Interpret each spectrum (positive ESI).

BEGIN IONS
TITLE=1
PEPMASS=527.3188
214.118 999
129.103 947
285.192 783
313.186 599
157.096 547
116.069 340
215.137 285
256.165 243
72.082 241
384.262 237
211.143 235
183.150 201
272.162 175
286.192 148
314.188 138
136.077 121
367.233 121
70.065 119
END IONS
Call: Likely formula C24H42N6O7 ([M+H]+, ion C24H43N6O7+). Estimated probability 0.87. Retention 210 s.
Ranked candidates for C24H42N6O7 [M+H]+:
CC(C)C(NC(=O)CN)C(=O)NCC(=O)NC(C(=O)NC(C(=O)N1CCCC1C(=O)O)C(C)C)C(C)C (in silico), p=15%
something else, p=85%
Assigned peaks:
70.065 C4H8N+
129.103 C6H13N2O+
211.143 C9H17N5O+•
214.118 C9H16N3O3+
256.165 C12H22N3O3+
285.192 C13H25N4O3+
313.186 C14H25N4O4+
367.233 C18H31N4O4+

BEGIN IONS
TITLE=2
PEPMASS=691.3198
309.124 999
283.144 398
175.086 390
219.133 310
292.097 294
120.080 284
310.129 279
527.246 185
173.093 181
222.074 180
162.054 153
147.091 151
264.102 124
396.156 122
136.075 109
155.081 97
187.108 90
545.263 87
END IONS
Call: Ion formula probably C33H47N4O12+. Estimated probability 0.71. Retention 213 s.
Assigned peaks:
120.080 C8H10N+
136.075 C8H10NO+
147.091 C9H11N2+
155.081 C7H11N2O2+
162.054 C7H6N4O+•
173.093 C7H13N2O3+
175.086 C10H11N2O+
187.108 C8H15N2O3+
219.133 C9H19N2O4+
264.102 C17H14NO2+
283.144 C17H19N2O2+
292.097 C18H14NO3+
309.124 C18H17N2O3+
396.156 C21H22N3O5+
545.263 C32H37N2O6+

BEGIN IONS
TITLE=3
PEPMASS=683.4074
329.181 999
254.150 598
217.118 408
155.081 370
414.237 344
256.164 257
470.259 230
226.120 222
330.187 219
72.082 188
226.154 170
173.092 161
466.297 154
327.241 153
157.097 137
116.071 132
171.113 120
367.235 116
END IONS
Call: Likely formula C31H54N8O9 ([M+H]+, ion C31H55N8O9+). A better scan would help confirm this. Estimated probability 0.73. Retention 218 s.
Assigned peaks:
116.071 C5H10NO2+
155.081 C7H11N2O2+
157.097 C7H13N2O2+
171.113 C8H15N2O2+
173.092 C7H13N2O3+
217.118 C9H17N2O4+
226.120 C12H18O4+•
226.154 C9H18N6O+•
254.150 C12H20N3O3+
256.164 C10H20N6O2+•
466.297 C18H40N7O7+

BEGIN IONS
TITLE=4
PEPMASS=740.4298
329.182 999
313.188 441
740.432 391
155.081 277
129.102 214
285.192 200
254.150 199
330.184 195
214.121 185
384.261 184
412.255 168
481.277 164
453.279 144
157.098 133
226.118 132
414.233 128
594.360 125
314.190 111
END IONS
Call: Ranked ion formulas (unconfirmed): C35H63N3NaO12+, score 0.49. Low-mass fragments fit 129.102 C6H13N2O+. Retention 220 s.

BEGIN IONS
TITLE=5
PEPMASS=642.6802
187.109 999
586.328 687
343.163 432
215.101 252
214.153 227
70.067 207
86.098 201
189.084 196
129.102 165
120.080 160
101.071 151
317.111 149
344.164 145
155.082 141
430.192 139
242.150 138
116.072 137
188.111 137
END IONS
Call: Low-mass fragments fit 155.082 C7H11N2O2+, 129.102 C6H13N2O+, 120.080 C8H10N+, 101.071 C4H9N2O+. Retention 223 s.

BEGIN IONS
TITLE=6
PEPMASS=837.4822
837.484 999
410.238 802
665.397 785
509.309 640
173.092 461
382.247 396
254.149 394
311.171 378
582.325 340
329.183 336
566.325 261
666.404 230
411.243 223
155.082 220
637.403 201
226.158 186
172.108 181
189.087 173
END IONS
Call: Likely formula C38H64N10O11 ([M+H]+, ion C38H65N10O11+). Class: Polypeptides. Estimated probability 0.90. Retention 223 s.
Ranked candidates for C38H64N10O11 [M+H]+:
CC(C)C(N)C(=O)N1CCCC1C(=O)NCC(=O)NC(C(=O)NCC(=O)NC(C(=O)N1CCCC1C(=O)NCC(=O)NC(C(=O)NCC(=O)O)C(C)C)C(C)C)C(C)C, p=46%
something else, p=54%
Assigned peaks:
155.082 C7H11N2O2+
172.108 C7H14N3O2+
173.092 C7H13N2O3+
189.087 C7H13N2O4+
254.149 C12H20N3O3+
311.171 C14H23N4O4+
329.183 C15H21N8O+
582.325 C26H44N7O8+
665.397 C31H53N8O8+
666.404 C28H56N7O11+
837.484 C38H65N10O11+ (precursor)

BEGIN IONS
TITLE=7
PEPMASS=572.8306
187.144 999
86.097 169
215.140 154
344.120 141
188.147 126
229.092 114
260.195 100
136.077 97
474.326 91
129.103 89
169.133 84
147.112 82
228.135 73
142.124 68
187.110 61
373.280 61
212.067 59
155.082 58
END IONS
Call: Low-mass fragments fit 147.112 C6H15N2O2+, 86.097 C5H12N+. Retention 225 s.

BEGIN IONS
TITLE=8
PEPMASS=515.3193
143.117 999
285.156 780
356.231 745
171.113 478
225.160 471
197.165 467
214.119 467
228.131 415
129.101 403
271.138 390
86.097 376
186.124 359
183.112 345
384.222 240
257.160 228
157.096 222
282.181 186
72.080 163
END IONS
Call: Ion formula probably C23H43N6O7+. Estimated probability 0.54. Retention 228 s.
Assigned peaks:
129.101 C6H13N2O+
143.117 C7H15N2O+
171.113 C8H15N2O2+
183.112 C9H15N2O2+
186.124 C8H16N3O2+
197.165 C11H21N2O+
214.119 C9H16N3O3+
225.160 C12H21N2O2+
257.160 C11H21N4O3+
282.181 C14H24N3O3+
285.156 C12H21N4O4+
356.231 C18H32N2O5+•

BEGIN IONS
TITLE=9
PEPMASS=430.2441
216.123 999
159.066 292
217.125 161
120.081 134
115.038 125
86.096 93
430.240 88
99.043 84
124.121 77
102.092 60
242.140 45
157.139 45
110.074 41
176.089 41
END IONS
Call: Ion formula probably C21H36NO8+. A better scan would help confirm this. Estimated probability 0.65. Retention 228 s.
Ranked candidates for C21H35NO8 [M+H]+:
COC(=O)CCC(=O)OCCN1C(C)(C)CC(OC(=O)CCC(=O)OC)CC1(C)C, p=27%
CC1(C)CC(OC(=O)CCCC(=O)O)CC(C)(C)N1CCOC(=O)CCCC(=O)O (in silico), p=3%
something else, p=70%
Assigned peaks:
86.096 C5H12N+
102.092 C5H12NO+
115.038 C5H7O3+
120.081 C8H10N+
159.066 C7H11O4+
216.123 C10H18NO4+
430.240 C21H36NO8+ (precursor)

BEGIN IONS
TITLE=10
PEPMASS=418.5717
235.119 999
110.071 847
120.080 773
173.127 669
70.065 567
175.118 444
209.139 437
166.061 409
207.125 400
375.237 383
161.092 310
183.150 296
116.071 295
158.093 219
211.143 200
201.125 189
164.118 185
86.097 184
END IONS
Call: Low-mass fragments fit 164.118 C9H14N3+, 161.092 C6H13N2O3+, 120.080 C8H10N+, 116.071 C5H10NO2+, 110.071 C5H8N3+, 86.097 C5H12N+, 70.065 C4H8N+. Retention 231 s.

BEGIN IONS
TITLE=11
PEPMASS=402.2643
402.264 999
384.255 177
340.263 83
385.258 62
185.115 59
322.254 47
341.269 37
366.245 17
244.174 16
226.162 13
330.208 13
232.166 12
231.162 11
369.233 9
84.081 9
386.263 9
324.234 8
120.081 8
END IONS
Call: Ion formula probably C24H36NO4+. A better scan would help confirm this. Retention 231 s.

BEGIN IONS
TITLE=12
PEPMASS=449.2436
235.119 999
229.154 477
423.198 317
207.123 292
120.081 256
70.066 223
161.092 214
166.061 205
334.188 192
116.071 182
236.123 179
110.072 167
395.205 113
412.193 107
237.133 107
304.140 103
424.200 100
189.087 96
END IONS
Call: Probably not a sample metabolite as such: magnesium adduct ion, MgC17H37N4O8+. Estimated probability 0.81. Retention 234 s.

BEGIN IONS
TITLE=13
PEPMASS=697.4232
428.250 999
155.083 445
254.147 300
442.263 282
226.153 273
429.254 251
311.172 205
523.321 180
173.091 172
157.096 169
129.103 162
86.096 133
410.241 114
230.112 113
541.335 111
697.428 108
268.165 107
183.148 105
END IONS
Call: Low-mass fragments fit 129.103 C6H13N2O+. Retention 238 s.

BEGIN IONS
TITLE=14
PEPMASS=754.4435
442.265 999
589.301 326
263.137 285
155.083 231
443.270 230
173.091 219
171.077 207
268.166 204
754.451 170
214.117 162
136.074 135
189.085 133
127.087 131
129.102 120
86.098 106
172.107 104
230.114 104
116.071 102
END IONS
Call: Low-mass fragments fit 171.077 C7H11N2O3+, 129.102 C6H13N2O+, 127.087 C6H11N2O+, 116.071 C5H10NO2+. Retention 240 s.

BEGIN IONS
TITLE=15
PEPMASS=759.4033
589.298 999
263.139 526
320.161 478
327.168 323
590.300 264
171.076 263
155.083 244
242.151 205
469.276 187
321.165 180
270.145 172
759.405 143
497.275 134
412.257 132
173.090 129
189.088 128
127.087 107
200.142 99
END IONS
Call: Likely formula C36H54N8O10 ([M+H]+, ion C36H55N8O10+). Estimated probability 0.78. Retention 241 s.
Assigned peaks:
127.087 C6H11N2O+
171.076 C7H11N2O3+
189.088 C8H9N6+
200.142 C14H18N+
242.151 C11H20N3O3+
263.139 C14H19N2O3+
270.145 C12H20N3O4+
327.168 C15H19N8O+
759.405 C36H55N8O10+ (precursor)

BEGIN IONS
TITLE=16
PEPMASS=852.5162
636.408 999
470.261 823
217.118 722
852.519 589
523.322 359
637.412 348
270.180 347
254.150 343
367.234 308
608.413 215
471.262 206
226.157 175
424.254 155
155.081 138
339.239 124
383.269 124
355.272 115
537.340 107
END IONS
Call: [M+H]+ of C40H69N9O11; a weak lead is CC(C)CC(NC(=O)C(NC(=O)C1CCCN1C(=O)C(C)NC(=O)C(NC(=O)CNC(=O)C1CCCN1C(=O)C(N)C(C)C)C(C)C)C(C)O)C(=O)NC(C(=O)O)C(C)C or something close to it. Estimated probability 0.51. Retention 245 s.
Assigned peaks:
155.081 C7H11N2O2+
217.118 C9H17N2O4+
254.150 C12H20N3O3+
270.180 C11H22N6O2+•
339.239 C17H31N4O3+
383.269 C24H35N2O2+
852.519 C40H70N9O11+ (precursor)

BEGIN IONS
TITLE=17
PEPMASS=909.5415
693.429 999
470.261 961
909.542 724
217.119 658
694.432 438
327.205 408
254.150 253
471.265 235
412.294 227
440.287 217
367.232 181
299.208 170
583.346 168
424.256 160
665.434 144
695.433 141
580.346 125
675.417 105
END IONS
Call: Ion formula probably C42H73N10O12+. Estimated probability 0.65. Retention 247 s.
Assigned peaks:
254.150 C12H20N3O3+
299.208 C14H27N4O3+
412.294 C21H34N9+
909.542 C42H73N10O12+ (precursor)

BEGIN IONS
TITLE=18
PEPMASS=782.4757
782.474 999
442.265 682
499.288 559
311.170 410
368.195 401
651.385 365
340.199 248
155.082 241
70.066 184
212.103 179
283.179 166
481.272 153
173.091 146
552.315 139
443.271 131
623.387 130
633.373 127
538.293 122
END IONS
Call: Low-mass fragments fit 155.082 C7H11N2O2+. Retention 248 s.

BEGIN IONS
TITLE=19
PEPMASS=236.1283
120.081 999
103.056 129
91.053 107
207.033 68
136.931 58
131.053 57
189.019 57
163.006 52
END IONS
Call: Probably not a sample metabolite as such: calcium adduct ion, CaC8H21N4Na+. A better scan would help confirm this. Estimated probability 0.80. Retention 261 s.

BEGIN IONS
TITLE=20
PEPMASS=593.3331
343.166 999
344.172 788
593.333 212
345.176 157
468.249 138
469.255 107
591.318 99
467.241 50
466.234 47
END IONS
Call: Likely formula C33H44N4O6 ([M+H]+, ion C33H45N4O6+). Estimated probability 0.88. Retention 265 s.
Ranked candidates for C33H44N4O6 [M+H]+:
CCC1=C(C)C(=O)NC1CC1=NC(=Cc2[nH]c(CC3NC(=O)C(CC)C3C)c(C)c2CCC(=O)O)C(CCC(=O)O)=C1C (in silico), p=12%
CCC=C(C)C(Cc1[nH]c(C=C2N=C(CC3NC(=O)C(C)=C3CC)C(C)=C2CCC(=O)O)c(CCC(=O)O)c1C)NC=O, p=4%
something else, p=84%
Assigned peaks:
343.166 C19H23N2O4+
344.172 C19H24N2O4+•
466.234 C26H32N3O5+
468.249 C26H34N3O5+
469.255 C26H35N3O5+•
593.333 C33H45N4O6+ (precursor)

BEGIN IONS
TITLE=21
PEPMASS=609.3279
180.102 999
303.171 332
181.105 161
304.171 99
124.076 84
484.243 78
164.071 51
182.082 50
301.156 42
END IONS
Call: Likely formula C33H44N4O7 ([M+H]+, ion C33H45N4O7+). Estimated probability 0.86. Retention 287 s.
Ranked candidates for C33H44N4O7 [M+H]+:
CCC1=C(C)C(Cc2[nH]c(Cc3[nH]c(CC4NC(=O)C(C)=C4CCO)c(C)c3CCC(=O)O)c(CCC(=O)O)c2C)NC1=O, p=30%
CC=C1C(=O)NC(Cc2[nH]c(Cc3[nH]c(=CC4NC(=O)C(C)C4CC)c(=CO)c3CCC(=O)O)c(CCC(=O)O)c2C)C1C, p=4%
CCC1C(=O)NC(Cc2[nH]c(Cc3[nH]c(C=C4NC(=O)C(C)C4CC)c(C)c3CCC(=O)O)c(CCC(=O)O)c2C)C1=CO, p=4%
something else, p=62%
Assigned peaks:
124.076 C7H10NO+
164.071 C9H10NO2+
180.102 C10H14NO2+
182.082 C9H12NO3+
301.156 C17H21N2O3+
303.171 C17H23N2O3+
304.171 C21H22NO+
484.243 C26H34N3O6+

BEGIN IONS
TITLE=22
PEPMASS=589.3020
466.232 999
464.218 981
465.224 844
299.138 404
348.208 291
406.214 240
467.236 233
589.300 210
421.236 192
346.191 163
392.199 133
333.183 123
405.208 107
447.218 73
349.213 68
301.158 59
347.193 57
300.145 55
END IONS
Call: Likely formula C33H40N4O6 ([M+H]+, ion C33H41N4O6+). Estimated probability 0.87. Retention 296 s.
Ranked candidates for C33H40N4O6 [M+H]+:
CC=C1C(=CC2=NC(=Cc3[nH]c(CC4NC(=O)C(CC)=C4C)c(C)c3CCC(=O)O)C(CCC(=O)O)=C2C)NC(=O)C1C (in silico), p=13%
something else, p=87%
Assigned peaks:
299.138 C17H19N2O3+
300.145 C14H22NO6+
301.158 C22H21O+
333.183 C21H23N3O+•
346.191 C22H24N3O+
348.208 C22H26N3O+
405.208 C29H27NO+•
421.236 C27H33O4+
447.218 C28H31O5+
464.218 C26H30N3O5+
465.224 C26H31N3O5+•
466.232 C26H32N3O5+
589.300 C33H41N4O6+ (precursor)

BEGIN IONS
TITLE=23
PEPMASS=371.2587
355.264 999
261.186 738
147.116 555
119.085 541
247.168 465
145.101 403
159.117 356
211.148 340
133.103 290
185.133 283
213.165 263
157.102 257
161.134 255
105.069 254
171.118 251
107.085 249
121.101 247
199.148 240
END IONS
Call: Composition C24H35O3+; not identified further. Estimated probability 1.00. Retention 299 s.
Assigned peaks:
105.069 C8H9+
107.085 C8H11+
119.085 C9H11+
121.101 C9H13+
145.101 C11H13+
147.116 C11H15+
157.102 C12H13+
159.117 C12H15+
171.118 C13H15+
185.133 C14H17+
199.148 C15H19+
211.148 C16H19+
247.168 C16H23O2+

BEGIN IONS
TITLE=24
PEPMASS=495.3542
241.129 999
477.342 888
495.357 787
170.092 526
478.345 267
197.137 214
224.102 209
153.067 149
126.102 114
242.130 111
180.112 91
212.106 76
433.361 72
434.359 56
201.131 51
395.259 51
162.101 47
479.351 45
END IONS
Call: Mass differences fit H2O to 477.342. Low-mass fragments fit 170.092 C7H12N3O2+, 126.102 C6H12N3+. Retention 305 s.

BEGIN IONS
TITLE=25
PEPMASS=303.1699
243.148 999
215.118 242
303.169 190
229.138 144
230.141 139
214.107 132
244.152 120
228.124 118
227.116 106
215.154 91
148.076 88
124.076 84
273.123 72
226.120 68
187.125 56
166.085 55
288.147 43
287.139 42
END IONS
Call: [M+H]+ of C17H22N2O3; a weak lead is CCC1=C(C)C(=O)NC1=Cc1[nH]c(C)c(CCC(=O)O)c1C or something close to it. Estimated probability 0.51. Retention 308 s.
Ranked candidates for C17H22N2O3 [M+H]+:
CCC1=C(C)C(=O)NC1=Cc1[nH]c(C)c(CCC(=O)O)c1C, p=20%
CCC1=C(CC)C(=Cc2[nH]cc(CCC(=O)O)c2C)NC1=O, p=4%
CCC1=C(C)C(=O)NC1=Cc1cc(C)c(CCCC(=O)O)[nH]1, p=3%
something else, p=73%
Assigned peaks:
124.076 C7H10NO+
148.076 C9H10NO+
215.118 C13H15N2O+ (loss of C4H8O2)
215.154 C14H19N2+ (loss of C3H4O3)
230.141 C14H18N2O+•
243.148 C15H19N2O+ (loss of C2H4O2)
273.123 C15H17N2O3+ (loss of C2H6)
287.139 C16H19N2O3+ (loss of CH4)
303.169 C17H23N2O3+ (precursor)

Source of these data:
Species: Acinonyx jubatus
MS platform: maXis
Preparation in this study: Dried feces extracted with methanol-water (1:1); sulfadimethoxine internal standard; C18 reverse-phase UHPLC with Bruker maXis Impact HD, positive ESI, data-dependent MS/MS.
Sample metadata: treatment: diet change to new meat diet; method: C18 positive ESI maXis; health: healthy; material: feces; time: Day 9
Study: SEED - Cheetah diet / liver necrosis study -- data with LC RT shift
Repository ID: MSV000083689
